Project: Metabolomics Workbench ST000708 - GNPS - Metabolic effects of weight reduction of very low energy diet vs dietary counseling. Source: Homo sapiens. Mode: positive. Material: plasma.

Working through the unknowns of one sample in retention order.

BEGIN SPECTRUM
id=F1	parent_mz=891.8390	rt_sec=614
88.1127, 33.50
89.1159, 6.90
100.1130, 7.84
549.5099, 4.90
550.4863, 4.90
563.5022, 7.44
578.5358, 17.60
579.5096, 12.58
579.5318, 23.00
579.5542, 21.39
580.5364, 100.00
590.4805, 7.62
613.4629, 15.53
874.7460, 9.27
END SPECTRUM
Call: By mass alone: 100.1130 C6H14N+, 88.1127 C5H14N+. Formula: undetermined. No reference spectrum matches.

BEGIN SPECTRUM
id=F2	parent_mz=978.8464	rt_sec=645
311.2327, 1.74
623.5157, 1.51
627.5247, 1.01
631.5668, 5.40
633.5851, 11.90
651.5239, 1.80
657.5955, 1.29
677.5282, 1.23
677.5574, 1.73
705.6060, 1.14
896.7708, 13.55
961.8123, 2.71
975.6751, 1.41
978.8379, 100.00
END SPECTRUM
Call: Formula: undetermined. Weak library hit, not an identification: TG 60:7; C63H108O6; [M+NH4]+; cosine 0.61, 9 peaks.

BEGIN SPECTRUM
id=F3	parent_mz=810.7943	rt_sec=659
523.4693, 3.65
537.5214, 100.00 [C35H69O3+]
551.5010, 11.83
565.5536, 16.36 [C37H73O3+]
793.7588, 10.17 [C51H101O5+ (NH3 lost)]
810.7863, 36.94 [precursor]
END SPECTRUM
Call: Best ion formula, uncertain: C51H104NO5+.

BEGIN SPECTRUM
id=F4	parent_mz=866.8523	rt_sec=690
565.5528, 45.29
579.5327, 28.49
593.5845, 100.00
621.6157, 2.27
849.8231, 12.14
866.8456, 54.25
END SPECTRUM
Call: Formula: undetermined. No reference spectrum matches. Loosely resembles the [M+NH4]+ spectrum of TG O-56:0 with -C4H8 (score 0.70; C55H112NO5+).

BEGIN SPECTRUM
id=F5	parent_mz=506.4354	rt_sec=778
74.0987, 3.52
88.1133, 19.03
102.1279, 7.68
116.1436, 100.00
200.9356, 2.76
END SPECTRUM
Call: Ranked ion formulas (unconfirmed): C35H56NO+ (62% of fragment height). The first would be C35H55NO as [M+H]+. Assuming C35H56NO+: main product ions: 116.1436 C7H18N+, 102.1279 C6H16N+. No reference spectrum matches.

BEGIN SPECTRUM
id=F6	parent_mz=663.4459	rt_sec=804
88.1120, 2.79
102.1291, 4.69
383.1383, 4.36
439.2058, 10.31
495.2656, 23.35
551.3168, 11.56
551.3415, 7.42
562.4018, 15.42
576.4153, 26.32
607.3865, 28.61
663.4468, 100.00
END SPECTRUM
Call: Losses from the precursor: C4H8 to 607.3865. By mass alone: 88.1120 C5H14N+. Formula: undetermined. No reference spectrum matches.

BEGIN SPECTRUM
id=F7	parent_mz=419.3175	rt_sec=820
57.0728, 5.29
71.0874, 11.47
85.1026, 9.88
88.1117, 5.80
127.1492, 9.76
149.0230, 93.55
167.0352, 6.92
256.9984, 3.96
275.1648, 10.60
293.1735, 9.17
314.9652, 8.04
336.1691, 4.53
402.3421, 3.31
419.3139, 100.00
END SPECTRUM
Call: By mass alone: 88.1117 C5H14N+. Formula: undetermined. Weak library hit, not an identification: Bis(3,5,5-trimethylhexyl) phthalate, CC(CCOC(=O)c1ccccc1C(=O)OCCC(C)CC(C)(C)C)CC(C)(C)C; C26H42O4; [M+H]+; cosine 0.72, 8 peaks.

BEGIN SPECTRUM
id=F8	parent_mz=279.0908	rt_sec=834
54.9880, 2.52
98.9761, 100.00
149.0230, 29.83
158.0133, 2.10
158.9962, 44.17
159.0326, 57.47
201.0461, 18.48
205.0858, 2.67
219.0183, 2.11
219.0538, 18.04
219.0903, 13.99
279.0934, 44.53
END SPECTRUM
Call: Reads as metal adduct ion. (p = 0.56)

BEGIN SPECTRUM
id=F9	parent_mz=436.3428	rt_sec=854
71.0863, 6.49 [C5H11+]
88.1115, 10.37
102.1294, 8.46
149.0236, 67.43 [C8H5O3+]
167.0376, 6.92
271.9747, 7.73
279.1538, 8.39
309.2375, 4.71
353.1824, 3.78
353.2098, 5.66
391.2858, 43.04 [C24H39O4+ (C2H7N lost)]
419.2354, 2.74
419.3135, 31.54 [C26H43O4+ (NH3 lost)]
436.3417, 100.00 [precursor]
END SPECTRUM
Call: C26H46NO4+; most likely C26H42O4 as [M+NH4]+. No structure assigned. A better scan would help confirm this. (p = 0.86)

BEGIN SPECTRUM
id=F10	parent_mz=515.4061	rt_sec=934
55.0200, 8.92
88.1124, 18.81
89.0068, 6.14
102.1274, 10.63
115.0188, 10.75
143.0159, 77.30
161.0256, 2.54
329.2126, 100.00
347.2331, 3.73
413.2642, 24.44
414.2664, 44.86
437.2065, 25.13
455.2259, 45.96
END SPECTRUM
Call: By mass alone: 102.1274 C6H16N+, 88.1124 C5H14N+. Formula: undetermined. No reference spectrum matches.

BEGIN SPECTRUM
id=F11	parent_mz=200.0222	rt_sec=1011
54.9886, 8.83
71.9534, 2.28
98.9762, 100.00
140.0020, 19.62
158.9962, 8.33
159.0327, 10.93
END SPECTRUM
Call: Reads as calcium adduct ion (CaC6H10NO4+). (p = 0.80)

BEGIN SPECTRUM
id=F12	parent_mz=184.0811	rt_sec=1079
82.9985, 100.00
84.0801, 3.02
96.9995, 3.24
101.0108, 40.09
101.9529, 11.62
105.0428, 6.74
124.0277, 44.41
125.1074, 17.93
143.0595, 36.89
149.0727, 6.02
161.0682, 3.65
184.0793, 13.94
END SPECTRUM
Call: Formula: undetermined. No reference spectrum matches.

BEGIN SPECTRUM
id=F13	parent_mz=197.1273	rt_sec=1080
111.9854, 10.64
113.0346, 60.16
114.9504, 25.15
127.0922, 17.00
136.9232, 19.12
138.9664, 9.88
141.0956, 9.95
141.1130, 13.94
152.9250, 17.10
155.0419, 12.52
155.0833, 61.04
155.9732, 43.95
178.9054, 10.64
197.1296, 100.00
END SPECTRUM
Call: Best ion formula, uncertain: C10H17N2O2+.
